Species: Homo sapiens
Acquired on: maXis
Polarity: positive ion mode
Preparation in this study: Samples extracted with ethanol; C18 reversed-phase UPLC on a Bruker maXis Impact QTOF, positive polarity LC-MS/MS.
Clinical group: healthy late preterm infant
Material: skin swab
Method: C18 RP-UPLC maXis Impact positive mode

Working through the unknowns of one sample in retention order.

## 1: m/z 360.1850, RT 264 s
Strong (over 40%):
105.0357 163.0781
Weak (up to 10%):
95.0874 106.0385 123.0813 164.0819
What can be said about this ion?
Best ion formula, uncertain: C20H26NO5+. Another ion of the same compound would help confirm this. Much of the strong signal is not assigned to this ion.

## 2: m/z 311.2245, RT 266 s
Strong (over 40%):
149.0618 [C9H9O2+]
Medium (10 to 40%):
105.0350 [C7H5O+] 145.1041 163.1135 [C11H15O+]
Weak (up to 10%):
93.0715 [C7H9+] 119.0883 123.0822 [C8H11O+] 125.0972 [C8H13O+] 149.1024 215.0247
Which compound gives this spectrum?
Composition C18H31O4+; not identified further. This scan alone may not settle the call. (p = 0.92)

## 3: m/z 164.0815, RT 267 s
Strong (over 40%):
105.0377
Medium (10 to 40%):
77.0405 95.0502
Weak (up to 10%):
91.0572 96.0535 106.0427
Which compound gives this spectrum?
Best ion formula, uncertain: C8H10N3O+. Much of the strong signal is not assigned to this ion.

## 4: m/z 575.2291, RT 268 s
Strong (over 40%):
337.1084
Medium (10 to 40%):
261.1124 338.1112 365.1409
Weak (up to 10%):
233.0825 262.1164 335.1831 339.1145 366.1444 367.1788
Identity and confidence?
Best ion formula, uncertain: C31H36NaO9+. (p = 0.60)

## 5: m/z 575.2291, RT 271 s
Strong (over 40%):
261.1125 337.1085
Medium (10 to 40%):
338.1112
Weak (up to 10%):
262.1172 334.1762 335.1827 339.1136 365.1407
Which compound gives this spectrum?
Best ion formula, uncertain: C31H36NaO9+. (p = 0.60)

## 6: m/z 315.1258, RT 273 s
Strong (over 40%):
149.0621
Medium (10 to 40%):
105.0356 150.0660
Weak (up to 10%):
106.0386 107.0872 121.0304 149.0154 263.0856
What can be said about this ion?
Best ion formula, uncertain: C18H19O5+. Much of the strong signal is not assigned to this ion.

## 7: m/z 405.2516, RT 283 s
Strong (over 40%):
97.1030 [C7H13+] 125.0977 [C8H13O+] 189.1160 217.1468 227.1317 245.1408 [C12H21O5+] 387.2420 [C20H35O7+ loss of H2O]
Medium (10 to 40%):
109.1036 171.1038 [C9H15O3+] 293.2151 [C18H29O3+]
What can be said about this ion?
Best ion formula, uncertain: C20H37O8+.

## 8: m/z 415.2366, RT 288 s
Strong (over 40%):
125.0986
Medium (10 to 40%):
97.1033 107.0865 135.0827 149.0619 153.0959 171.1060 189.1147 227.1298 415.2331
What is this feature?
Composition C21H35O8+; not identified further. This scan alone may not settle the call. Much of the strong signal is not assigned to this ion.

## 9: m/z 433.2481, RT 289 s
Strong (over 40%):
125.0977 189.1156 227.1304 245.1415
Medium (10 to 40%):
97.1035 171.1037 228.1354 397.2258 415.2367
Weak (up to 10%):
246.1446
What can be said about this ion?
Reads as magnesium adduct ion (MgC18H39N3O5S+). (p = 0.54)

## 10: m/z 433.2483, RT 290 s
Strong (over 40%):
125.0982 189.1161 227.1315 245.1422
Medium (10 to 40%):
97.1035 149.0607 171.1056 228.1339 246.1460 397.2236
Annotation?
Best ion formula, uncertain: C21H37O9+. This scan alone may not settle the call. Much of the strong signal is not assigned to this ion.

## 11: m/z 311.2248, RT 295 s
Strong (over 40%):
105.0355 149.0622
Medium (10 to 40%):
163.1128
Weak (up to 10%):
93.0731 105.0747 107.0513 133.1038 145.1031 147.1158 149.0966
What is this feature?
Composition C18H31O4+; not identified further. This scan alone may not settle the call. Much of the strong signal is not assigned to this ion.

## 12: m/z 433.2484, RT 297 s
Strong (over 40%):
125.0980 [C8H13O+] 189.1147 [C9H17O4+] 227.1308 [C12H19O4+] 245.1412 [C12H21O5+]
Medium (10 to 40%):
97.1035 171.1036 [C9H15O3+] 228.1344 397.2276 [C21H33O7+ loss of 2 H2O] 415.2362 [C21H35O8+ loss of H2O] 431.2427
Which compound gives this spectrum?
Best ion formula, uncertain: C21H37O9+.

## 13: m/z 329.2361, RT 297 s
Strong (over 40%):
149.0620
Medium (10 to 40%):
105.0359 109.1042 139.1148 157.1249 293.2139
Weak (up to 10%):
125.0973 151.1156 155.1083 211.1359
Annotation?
Composition C18H33O5+; not identified further. Another ion of the same compound would help confirm this. Much of the strong signal is not assigned to this ion.

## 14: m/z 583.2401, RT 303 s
Strong (over 40%):
523.2193 583.2422 [precursor]
Medium (10 to 40%):
143.0891 201.1305 267.1602 403.1776 [C20H28NaO7+] 463.1983 524.2177 580.3600 581.3687
What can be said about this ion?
Best ion formula, uncertain: C26H40NaO13+. (p = 0.58)

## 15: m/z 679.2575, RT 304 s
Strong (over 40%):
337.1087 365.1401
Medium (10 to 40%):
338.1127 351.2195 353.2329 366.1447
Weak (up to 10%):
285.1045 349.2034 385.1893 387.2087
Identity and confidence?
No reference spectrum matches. Ranked ion formulas (unconfirmed): C26H48O18P+ (97% of fragment height).

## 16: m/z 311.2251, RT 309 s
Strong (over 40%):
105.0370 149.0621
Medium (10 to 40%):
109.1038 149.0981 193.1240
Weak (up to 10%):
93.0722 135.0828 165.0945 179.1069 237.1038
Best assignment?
Best ion formula, uncertain: C18H31O4+. This scan alone may not settle the call. Much of the strong signal is not assigned to this ion.

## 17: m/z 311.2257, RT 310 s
Strong (over 40%):
149.0614 [C9H9O2+]
Medium (10 to 40%):
105.0362 131.0854 [C10H11+] 151.1151 179.1091 [C11H15O2+] 193.1272 309.2083
Weak (up to 10%):
145.1044 163.1141 165.0918 [C10H13O2+]
What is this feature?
Composition C18H31O4+; not identified further. This scan alone may not settle the call. (p = 0.93)

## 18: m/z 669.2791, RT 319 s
Strong (over 40%):
609.2578 669.2784 [precursor]
Medium (10 to 40%):
227.1482 337.1084 409.1691 489.2186 [C19H37O14+] 549.2336 610.2594
Weak (up to 10%):
169.1029 [C13H13+] 353.1019
Annotation?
Best ion formula, uncertain: C30H46NaO15+. This scan alone may not settle the call. (p = 0.70)

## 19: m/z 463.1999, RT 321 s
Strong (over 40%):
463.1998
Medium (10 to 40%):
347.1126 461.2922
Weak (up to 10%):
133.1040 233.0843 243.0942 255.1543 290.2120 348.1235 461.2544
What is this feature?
Best ion formula, uncertain: C22H32NaO9+. This scan alone may not settle the call.

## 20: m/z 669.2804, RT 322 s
Strong (over 40%):
609.2595 669.2815 [precursor]
Medium (10 to 40%):
227.1468 337.1107 353.1039 489.2158 549.2393 [C28H37O11+] 550.2449 610.2543
Weak (up to 10%):
353.2019
Annotation?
Best ion formula, uncertain: C30H46NaO15+. This scan alone may not settle the call. (p = 0.72)

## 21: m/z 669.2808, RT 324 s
Strong (over 40%):
609.2571 669.2788 [precursor]
Medium (10 to 40%):
227.1460 [C16H19O+] 337.1115 353.2090 429.1974 [C17H33O12+] 489.2217 549.2346 550.2394 610.2632
Identity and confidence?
Best ion formula, uncertain: C30H46NaO15+. This scan alone may not settle the call. (p = 0.71)

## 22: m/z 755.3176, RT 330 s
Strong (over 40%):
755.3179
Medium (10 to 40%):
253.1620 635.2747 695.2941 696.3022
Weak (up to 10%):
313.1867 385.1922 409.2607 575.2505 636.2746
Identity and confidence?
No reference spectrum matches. Ranked ion formulas (unconfirmed): C36H51O17+ (93% of fragment height). Mass differences fit C2H4O2 to 695.2941, C6H12O6 to 575.2505.

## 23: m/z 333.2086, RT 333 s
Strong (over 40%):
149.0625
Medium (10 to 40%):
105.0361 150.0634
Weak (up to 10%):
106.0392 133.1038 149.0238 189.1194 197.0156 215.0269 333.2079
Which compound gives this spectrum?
Best ion formula, uncertain: C20H29O4+. This scan alone may not settle the call. Much of the strong signal is not assigned to this ion.

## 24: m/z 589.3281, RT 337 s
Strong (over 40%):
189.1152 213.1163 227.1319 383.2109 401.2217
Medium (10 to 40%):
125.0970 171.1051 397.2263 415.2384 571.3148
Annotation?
Best ion formula, uncertain: C29H49O12+. Another ion of the same compound would help confirm this.

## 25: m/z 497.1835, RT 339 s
Strong (over 40%):
497.1837 [precursor]
Medium (10 to 40%):
233.0818 [C13H13O4+] 381.0994 [C19H18NaO7+]
Weak (up to 10%):
143.1098 215.0273 234.0852 261.1124 293.2111 382.1136 495.2920
Best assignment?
Best ion formula, uncertain: C25H30NaO9+. This scan alone may not settle the call. (p = 0.72)

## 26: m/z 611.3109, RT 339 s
Strong (over 40%):
611.3105 [precursor]
Medium (10 to 40%):
337.1100 423.2047 437.2169 609.3322 609.3594
Weak (up to 10%):
211.0969 227.1287 [C12H19O4+] 267.1632 424.2146
What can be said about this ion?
Best ion formula, uncertain: C29H48NaO12+.

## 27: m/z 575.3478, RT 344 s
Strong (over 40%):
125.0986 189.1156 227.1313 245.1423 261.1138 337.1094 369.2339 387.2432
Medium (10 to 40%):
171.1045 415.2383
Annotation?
Best ion formula, uncertain: C29H51O11+. This scan alone may not settle the call. Much of the strong signal is not assigned to this ion.

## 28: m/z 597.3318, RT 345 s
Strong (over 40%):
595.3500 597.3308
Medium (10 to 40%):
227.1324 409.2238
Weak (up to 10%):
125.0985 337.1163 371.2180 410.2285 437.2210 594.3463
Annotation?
Best ion formula, uncertain: C29H50NaO11+. This scan alone may not settle the call.

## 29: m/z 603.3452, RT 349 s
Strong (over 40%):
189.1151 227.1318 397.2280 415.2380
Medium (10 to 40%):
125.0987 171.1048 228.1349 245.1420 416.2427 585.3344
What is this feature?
Best ion formula, uncertain: C30H51O12+. Much of the strong signal is not assigned to this ion.

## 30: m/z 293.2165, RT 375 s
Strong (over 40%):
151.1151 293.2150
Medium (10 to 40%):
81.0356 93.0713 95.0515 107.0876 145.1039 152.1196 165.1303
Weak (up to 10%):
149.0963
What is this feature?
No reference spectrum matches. No formula scored well. By mass alone: 107.0876 C8H11+, 93.0713 C7H9+.

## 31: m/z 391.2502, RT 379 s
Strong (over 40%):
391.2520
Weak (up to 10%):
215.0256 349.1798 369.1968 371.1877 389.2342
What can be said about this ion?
Best ion formula, uncertain: C23H35O5+. This scan alone may not settle the call.

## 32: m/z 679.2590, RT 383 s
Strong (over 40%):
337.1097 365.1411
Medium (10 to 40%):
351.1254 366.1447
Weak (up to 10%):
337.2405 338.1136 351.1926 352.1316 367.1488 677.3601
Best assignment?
Best ion formula, uncertain: C38H40NaO10+. Another ion of the same compound would help confirm this. (p = 0.72)

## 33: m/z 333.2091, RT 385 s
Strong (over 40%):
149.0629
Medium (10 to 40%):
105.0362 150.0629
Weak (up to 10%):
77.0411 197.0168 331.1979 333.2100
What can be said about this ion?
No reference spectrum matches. Ranked ion formulas (unconfirmed): C17H33O4S+ (81% of fragment height).

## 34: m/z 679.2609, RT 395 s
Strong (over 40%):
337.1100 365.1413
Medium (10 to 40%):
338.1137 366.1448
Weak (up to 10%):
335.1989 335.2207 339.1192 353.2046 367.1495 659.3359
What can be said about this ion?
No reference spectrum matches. Ranked ion formulas (unconfirmed): C33H43O15+ (90% of fragment height).
